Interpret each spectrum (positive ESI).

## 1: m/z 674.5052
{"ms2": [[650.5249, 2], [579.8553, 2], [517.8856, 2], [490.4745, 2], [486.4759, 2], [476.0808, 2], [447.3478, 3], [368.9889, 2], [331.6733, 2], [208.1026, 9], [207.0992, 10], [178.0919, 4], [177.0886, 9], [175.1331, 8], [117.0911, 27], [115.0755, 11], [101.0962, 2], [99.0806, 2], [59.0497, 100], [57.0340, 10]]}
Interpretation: [M+NH4]+ of C33H68O12, probably PPG (11), CC(O)COC(C)COC(C)COC(C)COC(C)COC(C)COC(C)COC(C)COC(C)COC(C)COC(C)CO. Class: Organooxygen compounds. RT = 656 s.
Possible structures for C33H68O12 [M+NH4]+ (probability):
  PPG (11), CC(O)COC(C)COC(C)COC(C)COC(C)COC(C)COC(C)COC(C)COC(C)COC(C)COC(C)CO, p=0.90
  something else, p=0.10

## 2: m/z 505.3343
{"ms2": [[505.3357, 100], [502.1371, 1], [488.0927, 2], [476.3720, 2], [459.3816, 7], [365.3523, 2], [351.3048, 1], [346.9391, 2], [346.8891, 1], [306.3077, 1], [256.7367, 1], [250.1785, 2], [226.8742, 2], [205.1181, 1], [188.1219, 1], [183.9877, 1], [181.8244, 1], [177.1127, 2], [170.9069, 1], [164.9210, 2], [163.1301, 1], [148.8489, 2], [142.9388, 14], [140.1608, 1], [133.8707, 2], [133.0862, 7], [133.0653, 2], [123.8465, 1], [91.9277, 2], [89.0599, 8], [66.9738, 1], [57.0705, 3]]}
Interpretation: Tentative composition C24H50NaO9+. Another ion of the same compound would help confirm this. RT = 651 s

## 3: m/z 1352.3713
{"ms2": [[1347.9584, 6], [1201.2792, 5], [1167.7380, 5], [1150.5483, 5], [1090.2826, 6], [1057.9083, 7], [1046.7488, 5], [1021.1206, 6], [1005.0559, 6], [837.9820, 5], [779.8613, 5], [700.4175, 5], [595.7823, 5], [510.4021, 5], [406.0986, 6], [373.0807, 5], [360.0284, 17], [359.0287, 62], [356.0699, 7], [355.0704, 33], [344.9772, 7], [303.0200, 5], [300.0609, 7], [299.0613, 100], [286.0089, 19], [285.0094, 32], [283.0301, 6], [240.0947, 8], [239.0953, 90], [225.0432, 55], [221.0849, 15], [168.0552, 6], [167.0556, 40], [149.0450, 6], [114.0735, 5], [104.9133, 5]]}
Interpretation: Reads as siloxane background ion. RT = 742 s

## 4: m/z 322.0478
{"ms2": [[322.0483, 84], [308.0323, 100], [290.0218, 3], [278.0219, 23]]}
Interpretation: Candidate ion formulas, none certain: C14H13NO6P+ (100% of fragment height); C15H13ClNO5+ (100% of fragment height). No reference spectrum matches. RT = 684 s

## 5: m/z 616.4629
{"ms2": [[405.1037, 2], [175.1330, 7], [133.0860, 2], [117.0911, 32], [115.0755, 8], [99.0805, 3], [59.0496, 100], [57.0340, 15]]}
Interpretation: [M+NH4]+ of C30H62O11; best candidate, uncertain: PPG (10), CC(O)COC(C)COC(C)COC(C)COC(C)COC(C)COC(C)COC(C)COC(C)COC(C)CO. Class: Organooxygen compounds. RT = 711 s.
Possible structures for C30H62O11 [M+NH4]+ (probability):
  PPG (10), CC(O)COC(C)COC(C)COC(C)COC(C)COC(C)COC(C)COC(C)COC(C)COC(C)CO, p=0.69
  CC(O)COC(C)COC(C)COC(C)COC(C)COCC(C)OCC(C)OCC(C)OCC(C)OCC(C)O, p=0.06
  something else, p=0.25

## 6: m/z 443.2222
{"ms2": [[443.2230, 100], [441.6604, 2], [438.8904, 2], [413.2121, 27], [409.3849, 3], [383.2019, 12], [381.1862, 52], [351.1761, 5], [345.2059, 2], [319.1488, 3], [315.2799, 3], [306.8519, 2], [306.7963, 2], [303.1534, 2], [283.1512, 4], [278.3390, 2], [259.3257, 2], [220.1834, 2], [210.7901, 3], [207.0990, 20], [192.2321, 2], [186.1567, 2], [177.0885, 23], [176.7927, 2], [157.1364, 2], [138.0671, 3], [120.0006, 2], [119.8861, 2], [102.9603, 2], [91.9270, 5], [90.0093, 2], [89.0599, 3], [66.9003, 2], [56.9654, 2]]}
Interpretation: Losses from the precursor: CH2O to 413.2121, C2H4O2 to 383.2019. [M+Na]+ of C16H32N6O7; a weak lead is COCOCN(COC)c1nc(N(COC)COC)nc(N(COC)COC)n1 or something close to it. Class: Organonitrogen compounds. RT = 657 s.
Possible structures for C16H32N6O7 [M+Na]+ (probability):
  COCOCN(COC)c1nc(N(COC)COC)nc(N(COC)COC)n1, p=0.27
  COCN(COC)c1nc(N(COC)COC)nc(N(COC)COCCO)n1 (in silico), p=0.12
  something else, p=0.61

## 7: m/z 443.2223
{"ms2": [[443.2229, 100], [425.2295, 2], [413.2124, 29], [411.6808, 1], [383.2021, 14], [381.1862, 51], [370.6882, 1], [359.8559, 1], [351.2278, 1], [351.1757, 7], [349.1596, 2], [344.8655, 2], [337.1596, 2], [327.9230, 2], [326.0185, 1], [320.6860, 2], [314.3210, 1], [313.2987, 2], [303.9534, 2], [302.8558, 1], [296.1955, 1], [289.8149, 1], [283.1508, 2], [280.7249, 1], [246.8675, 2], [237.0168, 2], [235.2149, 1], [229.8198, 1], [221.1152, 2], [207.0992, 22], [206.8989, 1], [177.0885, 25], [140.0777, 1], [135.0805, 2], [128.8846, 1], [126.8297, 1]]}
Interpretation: Losses from the precursor: CH2O to 413.2124, C2H4O2 to 383.2021. Assigned ions: 413.2124 C15H30N6NaO6+, 381.1862 C14H26N6NaO5+, 351.1757 C13H24N6NaO4+. [M+Na]+ of C16H32N6O7; a weak lead is COCOCN(COC)c1nc(N(COC)COC)nc(N(COC)COC)n1 or something close to it. Class: Organonitrogen compounds. RT = 716 s.
Possible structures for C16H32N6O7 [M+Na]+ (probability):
  COCOCN(COC)c1nc(N(COC)COC)nc(N(COC)COC)n1, p=0.27
  COCN(COC)c1nc(N(COC)COC)nc(N(COC)COCCO)n1 (in silico), p=0.12
  something else, p=0.61

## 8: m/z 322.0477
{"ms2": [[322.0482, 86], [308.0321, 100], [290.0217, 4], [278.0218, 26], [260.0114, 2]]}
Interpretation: Candidate ion formulas, none certain: C14H13NO6P+ (100% of fragment height); C15H13ClNO5+ (100% of fragment height). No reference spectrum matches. RT = 749 s

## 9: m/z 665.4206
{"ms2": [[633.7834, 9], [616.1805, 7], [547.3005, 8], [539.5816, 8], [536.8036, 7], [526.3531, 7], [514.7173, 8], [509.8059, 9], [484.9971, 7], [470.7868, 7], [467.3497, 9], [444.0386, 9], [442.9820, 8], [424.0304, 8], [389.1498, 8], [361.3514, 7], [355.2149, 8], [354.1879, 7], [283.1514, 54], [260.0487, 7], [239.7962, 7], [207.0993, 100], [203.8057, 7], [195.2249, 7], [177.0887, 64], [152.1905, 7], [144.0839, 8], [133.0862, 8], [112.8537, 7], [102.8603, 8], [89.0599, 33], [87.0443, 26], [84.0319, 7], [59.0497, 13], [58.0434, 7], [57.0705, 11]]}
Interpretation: Low-mass fragments fit 89.0599 C4H9O2+, 87.0443 C4H7O2+, 59.0497 C3H7O+. Possible markers: 89.0599 (polyethylene glycol unit). No formula scored well. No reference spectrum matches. RT = 649 s

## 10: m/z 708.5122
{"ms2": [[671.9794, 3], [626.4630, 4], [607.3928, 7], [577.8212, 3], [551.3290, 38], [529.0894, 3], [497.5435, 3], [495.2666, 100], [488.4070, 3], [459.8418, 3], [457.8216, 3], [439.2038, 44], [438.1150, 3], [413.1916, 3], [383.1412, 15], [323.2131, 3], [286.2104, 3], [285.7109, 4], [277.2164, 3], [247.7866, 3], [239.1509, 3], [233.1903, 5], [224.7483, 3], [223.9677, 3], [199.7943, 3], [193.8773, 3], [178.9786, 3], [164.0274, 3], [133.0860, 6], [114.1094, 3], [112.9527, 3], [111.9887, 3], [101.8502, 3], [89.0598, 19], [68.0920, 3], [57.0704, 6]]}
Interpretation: Low-mass fragments fit 133.0860 C6H13O3+, 89.0598 C4H9O2+, 57.0704 C4H9+. Possible markers: 89.0598 (polyethylene glycol unit). No formula scored well. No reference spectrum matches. RT = 748 s

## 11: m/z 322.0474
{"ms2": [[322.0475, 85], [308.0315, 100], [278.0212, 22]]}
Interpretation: Candidate ion formulas, none certain: C14H13NO6P+ (100% of fragment height). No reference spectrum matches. RT = 886 s

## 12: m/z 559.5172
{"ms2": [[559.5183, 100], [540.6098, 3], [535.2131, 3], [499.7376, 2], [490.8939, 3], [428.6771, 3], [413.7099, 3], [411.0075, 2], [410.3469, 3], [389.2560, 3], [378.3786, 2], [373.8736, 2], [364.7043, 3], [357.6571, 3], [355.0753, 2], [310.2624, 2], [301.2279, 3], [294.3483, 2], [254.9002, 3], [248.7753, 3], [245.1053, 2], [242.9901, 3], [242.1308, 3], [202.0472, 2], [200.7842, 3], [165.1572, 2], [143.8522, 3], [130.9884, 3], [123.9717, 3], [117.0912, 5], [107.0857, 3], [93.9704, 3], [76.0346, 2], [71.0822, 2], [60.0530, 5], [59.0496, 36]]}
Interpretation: Low-mass fragments fit 117.0912 C6H13O2+, 107.0857 C8H11+, 59.0496 C3H7O+. Candidate ion formulas, none certain: C36H67N2O2+ (34% of fragment height). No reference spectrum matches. RT = 724 s

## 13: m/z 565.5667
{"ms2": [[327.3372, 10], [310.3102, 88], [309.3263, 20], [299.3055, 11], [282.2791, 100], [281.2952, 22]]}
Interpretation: Likely N-[2-(hexadecanoylamino)ethyl]octadecanamide, CCCCCCCCCCCCCCCCCC(=O)NCCNC(=O)CCCCCCCCCCCCCCC or a close isomer (C36H72N2O2, [M+H]+). Class: Fatty Acyls. RT = 703 s.
Possible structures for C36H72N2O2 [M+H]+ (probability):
  N-[2-(hexadecanoylamino)ethyl]octadecanamide, CCCCCCCCCCCCCCCCCC(=O)NCCNC(=O)CCCCCCCCCCCCCCC, p=0.73
  something else, p=0.27

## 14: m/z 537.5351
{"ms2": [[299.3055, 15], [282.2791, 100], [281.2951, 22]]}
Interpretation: Assigned ions: 299.3055 C18H39N2O+, 282.2791 C18H36NO+, 281.2951 C18H37N2+. Likely N-[2-(hexadecanoylamino)ethyl]hexadecanamide, CCCCCCCCCCCCCCCC(=O)NCCNC(=O)CCCCCCCCCCCCCCC or a close isomer (C34H68N2O2, [M+H]+). RT = 692 s.
Possible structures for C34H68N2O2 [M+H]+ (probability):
  N-[2-(hexadecanoylamino)ethyl]hexadecanamide, CCCCCCCCCCCCCCCC(=O)NCCNC(=O)CCCCCCCCCCCCCCC, p=0.73
  2-hexyl-N-[2-(2-hexyldecanoylamino)ethyl]decanamide, CCCCCCCCC(CCCCCC)C(=O)NCCNC(=O)C(CCCCCC)CCCCCCCC, p=0.04
  something else, p=0.23

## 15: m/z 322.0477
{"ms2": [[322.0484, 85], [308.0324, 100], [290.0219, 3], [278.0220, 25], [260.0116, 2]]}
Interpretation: Candidate ion formulas, none certain: C14H13NO6P+ (100% of fragment height); C15H13ClNO5+ (100% of fragment height). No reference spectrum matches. RT = 649 s

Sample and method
Sample origin: Methylobacter tundripaludum
MS platform: Q-Exactive
Preparation in this study: Q-Exactive LC-MS/MS with collision energy 15 or stepped; HPLC fractions of extract re-analysed.
Sample: genotype: wild type; treatment: 15N-labelled nitrogen source
Project: Methylobacter Natural Product Discovery
Tags: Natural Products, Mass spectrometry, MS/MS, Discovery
